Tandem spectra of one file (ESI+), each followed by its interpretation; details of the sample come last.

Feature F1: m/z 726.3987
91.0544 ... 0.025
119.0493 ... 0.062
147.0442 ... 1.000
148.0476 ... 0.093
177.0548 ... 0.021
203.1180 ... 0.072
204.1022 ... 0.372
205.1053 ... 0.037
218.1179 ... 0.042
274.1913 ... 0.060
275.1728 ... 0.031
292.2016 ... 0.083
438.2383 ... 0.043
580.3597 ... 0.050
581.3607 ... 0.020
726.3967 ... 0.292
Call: Candidate ion formulas, none certain: C36H60N3O10S+ (score 0.09, explains 100%). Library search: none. Observed at 3.3 min.

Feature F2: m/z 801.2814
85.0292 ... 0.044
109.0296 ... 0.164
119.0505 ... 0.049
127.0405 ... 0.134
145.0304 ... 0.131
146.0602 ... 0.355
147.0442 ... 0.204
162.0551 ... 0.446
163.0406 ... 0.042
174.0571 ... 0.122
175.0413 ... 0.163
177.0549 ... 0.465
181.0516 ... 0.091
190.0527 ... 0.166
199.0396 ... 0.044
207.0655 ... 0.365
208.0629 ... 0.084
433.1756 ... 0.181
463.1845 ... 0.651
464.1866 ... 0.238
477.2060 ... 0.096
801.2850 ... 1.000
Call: Ion formula probably C40H46N2NaO14+. This ion alone may not settle the call. (p = 0.73). Observed at 3.3 min.
Peak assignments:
  801.2850 C40H46N2NaO14+ (precursor)
  208.0629 C13H8N2O+•
  207.0655 C11H11O4+
  199.0396 C12H7O3+
  181.0516 C12H7NO+•
  177.0549 C10H9O3+
  162.0551 C9H8NO2+
  147.0442 C9H7O2+
  146.0602 C9H8NO+
  85.0292 C4H5O2+

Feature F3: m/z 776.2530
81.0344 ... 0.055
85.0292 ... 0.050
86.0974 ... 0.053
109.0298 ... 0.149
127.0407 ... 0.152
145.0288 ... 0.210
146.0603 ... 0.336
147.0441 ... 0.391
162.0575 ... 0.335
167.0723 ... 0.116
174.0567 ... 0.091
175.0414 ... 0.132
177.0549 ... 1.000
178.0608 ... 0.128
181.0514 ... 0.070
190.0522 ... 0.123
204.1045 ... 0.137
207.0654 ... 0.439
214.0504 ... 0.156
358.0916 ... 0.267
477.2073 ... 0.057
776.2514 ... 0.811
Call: By mass alone: 86.0974 C5H12N+, 85.0292 C4H5O2+, 81.0344 C5H5O+. No confident formula. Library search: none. Observed at 3.3 min.

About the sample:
Organism or sample type: Zea mays with Bacillus subtilis
Mass spectrometer: Q-Exactive
Preparation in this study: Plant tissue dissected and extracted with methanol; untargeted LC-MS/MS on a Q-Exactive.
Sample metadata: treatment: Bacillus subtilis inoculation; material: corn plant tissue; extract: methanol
Dataset: Corn-Bacillus Interaction V
Accession: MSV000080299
